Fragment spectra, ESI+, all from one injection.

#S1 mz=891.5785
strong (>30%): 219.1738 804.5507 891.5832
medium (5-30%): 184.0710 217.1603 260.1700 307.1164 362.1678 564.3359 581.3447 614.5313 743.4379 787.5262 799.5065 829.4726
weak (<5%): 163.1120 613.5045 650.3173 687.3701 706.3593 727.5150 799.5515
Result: Tentative composition C46H85NO13P+. The selected precursor is its M+1 isotope peak. Retention 5.5 min.

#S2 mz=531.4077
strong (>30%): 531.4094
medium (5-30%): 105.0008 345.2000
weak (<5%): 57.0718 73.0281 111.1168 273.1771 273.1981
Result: Tentative composition C30H59O5S+. Retention 5.7 min.

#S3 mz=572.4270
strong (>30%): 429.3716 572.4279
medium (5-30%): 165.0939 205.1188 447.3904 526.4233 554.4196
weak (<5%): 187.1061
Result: Losses from the precursor: H2O to 554.4196, CH2O2 to 526.4233. Retention 5.7 min.

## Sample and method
Source: Homo sapiens
This injection: material: plasma; clinical group: metabolic syndrome; time: visit 4
Study: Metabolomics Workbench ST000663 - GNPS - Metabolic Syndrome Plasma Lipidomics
